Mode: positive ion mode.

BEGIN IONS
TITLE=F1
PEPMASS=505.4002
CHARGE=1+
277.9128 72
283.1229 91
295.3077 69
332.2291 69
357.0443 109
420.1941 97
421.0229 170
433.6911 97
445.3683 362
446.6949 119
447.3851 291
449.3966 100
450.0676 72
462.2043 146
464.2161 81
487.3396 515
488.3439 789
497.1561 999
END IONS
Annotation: Tentative composition C30H53N2O4+. This scan alone may not settle the call. Observed at 1166 s.

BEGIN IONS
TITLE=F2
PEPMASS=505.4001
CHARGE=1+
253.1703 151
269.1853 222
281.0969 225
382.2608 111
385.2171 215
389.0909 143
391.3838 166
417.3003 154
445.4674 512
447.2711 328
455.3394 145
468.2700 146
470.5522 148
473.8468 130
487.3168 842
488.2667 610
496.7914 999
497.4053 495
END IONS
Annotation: Tentative composition C30H53N2O4+. This scan alone may not settle the call. Some main peaks are unassigned, so the spectrum may be mixed. Observed at 1143 s.

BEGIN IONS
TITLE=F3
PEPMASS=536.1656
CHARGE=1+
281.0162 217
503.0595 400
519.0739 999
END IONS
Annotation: Reads as siloxane background ion. This scan alone may not settle the call. Estimated probability 0.93. Observed at 1128 s.

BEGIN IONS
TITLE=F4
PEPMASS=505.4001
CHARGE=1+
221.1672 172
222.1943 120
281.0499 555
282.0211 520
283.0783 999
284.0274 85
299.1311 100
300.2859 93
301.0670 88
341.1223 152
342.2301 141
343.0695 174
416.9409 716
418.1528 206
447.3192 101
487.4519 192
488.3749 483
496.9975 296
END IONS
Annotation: Tentative composition C30H53N2O4+. This scan alone may not settle the call. Some main peaks are unassigned, so the spectrum may be mixed. Observed at 1126 s.

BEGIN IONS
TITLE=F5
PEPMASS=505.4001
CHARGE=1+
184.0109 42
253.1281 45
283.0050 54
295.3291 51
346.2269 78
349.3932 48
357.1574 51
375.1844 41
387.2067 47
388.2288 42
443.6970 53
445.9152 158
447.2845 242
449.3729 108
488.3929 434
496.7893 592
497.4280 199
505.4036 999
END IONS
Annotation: Tentative composition C30H53N2O4+. This scan alone may not settle the call. Observed at 1107 s.

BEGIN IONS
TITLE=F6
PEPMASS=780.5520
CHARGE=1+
146.9821 938 C2H5NaO4P+
184.0738 57
465.2382 55 C23H39NaO6P+
575.5045 513 C37H67O4+
597.4861 999
721.4791 281 C39H71NaO8P+ (C3H9N lost)
780.5543 99 C42H80NNaO8P+ (precursor)
END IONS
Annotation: Ion C42H80NNaO8P+, likely [M+Na]+ of C42H80NO8P; structure open. Estimated probability 0.83. Observed at 1144 s.

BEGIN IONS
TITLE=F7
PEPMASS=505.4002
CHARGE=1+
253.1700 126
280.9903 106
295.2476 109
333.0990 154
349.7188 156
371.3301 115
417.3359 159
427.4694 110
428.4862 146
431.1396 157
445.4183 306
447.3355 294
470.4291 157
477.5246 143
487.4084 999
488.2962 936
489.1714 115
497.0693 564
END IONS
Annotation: Tentative composition C30H53N2O4+. This scan alone may not settle the call. Observed at 1135 s.

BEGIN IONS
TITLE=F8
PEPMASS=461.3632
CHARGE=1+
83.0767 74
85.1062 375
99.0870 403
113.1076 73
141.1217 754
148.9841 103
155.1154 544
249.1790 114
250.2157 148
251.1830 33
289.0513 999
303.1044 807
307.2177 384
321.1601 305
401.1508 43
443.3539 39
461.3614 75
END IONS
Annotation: Tentative composition C29H49O4+. This scan alone may not settle the call. Some main peaks are unassigned, so the spectrum may be mixed. Observed at 1174 s.

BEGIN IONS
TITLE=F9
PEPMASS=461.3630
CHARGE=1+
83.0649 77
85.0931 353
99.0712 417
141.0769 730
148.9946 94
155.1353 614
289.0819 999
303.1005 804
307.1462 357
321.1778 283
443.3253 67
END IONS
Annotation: The ion is C29H49O4+. This scan alone may not settle the call. Some main peaks are unassigned, so the spectrum may be mixed. Observed at 1196 s.

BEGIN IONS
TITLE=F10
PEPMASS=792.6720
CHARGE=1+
184.0321 212
264.2390 415
600.5921 40 C37H78NO4+
612.5857 999 C42H76O2+•
614.6267 105 C42H80NO+
630.6157 369
733.5361 55
END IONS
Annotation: Probably HexCer 42:2;O2, C48H91NO8, as [M+H-H2O]+. This scan alone may not settle the call. Estimated probability 0.79. Observed at 1192 s.

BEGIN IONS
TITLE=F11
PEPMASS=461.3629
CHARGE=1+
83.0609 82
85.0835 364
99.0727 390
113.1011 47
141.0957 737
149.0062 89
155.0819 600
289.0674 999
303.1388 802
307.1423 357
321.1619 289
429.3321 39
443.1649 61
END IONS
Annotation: Tentative composition C29H49O4+. This scan alone may not settle the call. Some main peaks are unassigned, so the spectrum may be mixed. Observed at 1152 s.

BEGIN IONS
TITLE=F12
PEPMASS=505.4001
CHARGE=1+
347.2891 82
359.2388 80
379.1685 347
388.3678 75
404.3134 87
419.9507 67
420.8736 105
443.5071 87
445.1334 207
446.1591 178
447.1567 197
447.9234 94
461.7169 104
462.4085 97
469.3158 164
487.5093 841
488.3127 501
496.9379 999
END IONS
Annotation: Tentative composition C30H53N2O4+. This scan alone may not settle the call. Some main peaks are unassigned, so the spectrum may be mixed. Observed at 1188 s.

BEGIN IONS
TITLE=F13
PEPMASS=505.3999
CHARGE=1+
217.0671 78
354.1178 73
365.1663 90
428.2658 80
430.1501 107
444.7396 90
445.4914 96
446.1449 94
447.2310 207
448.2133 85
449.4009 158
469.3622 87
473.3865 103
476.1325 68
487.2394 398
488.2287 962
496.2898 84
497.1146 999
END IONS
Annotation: Tentative composition C30H53N2O4+. This scan alone may not settle the call. Some main peaks are unassigned, so the spectrum may be mixed. Observed at 1089 s.

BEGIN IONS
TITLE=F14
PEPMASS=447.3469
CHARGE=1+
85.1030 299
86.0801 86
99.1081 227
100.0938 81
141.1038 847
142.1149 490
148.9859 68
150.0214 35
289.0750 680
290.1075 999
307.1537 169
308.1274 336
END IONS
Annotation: Tentative composition C28H47O4+. This scan alone may not settle the call. Some main peaks are unassigned, so the spectrum may be mixed. Observed at 1118 s.

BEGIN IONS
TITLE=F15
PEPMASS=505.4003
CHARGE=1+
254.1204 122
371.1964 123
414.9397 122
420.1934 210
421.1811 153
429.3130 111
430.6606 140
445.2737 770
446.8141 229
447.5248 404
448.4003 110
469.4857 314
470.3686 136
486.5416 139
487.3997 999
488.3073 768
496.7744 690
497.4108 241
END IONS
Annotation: Tentative composition C30H53N2O4+. This scan alone may not settle the call. Some main peaks are unassigned, so the spectrum may be mixed. Observed at 1154 s.

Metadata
Source: Homo sapiens
Mass spectrometer: LTQ Velos ETD
Sample metadata: clinical group: reference population (no known metabolic disease); method: lipidomics LC-MS/MS positive mode; material: cerebrospinal fluid
Study: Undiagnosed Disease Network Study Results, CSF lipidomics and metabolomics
